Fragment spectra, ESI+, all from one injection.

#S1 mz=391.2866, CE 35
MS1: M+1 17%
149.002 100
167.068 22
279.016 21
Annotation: Likely siloxane background ion. A better scan would help confirm this. Observed at 3008 s.

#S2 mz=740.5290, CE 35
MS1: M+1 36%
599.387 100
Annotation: Best ion formula, uncertain: C41H75NO8P+. A better scan would help confirm this. Much of the strong signal is not assigned to this ion. Observed at 2928 s.

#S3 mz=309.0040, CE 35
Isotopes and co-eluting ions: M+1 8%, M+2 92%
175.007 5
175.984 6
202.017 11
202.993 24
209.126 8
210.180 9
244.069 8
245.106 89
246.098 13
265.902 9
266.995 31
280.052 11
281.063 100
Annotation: Likely siloxane background ion. A better scan would help confirm this. Observed at 3400 s.

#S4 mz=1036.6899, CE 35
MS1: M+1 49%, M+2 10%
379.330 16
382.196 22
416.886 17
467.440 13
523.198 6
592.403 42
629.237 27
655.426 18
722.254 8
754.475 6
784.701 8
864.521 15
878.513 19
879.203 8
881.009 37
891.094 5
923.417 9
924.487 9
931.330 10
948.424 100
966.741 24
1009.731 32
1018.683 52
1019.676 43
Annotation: Best ion formula, uncertain: C53H94N7O13+. Observed at 3001 s.

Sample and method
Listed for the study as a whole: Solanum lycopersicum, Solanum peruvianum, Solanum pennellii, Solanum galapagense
Instrument: LTQ-FT (Thermo Fisher Scientific)
This injection: cultivar: LA0716; organism: Solanum pennellii; tissue: fruit
Title: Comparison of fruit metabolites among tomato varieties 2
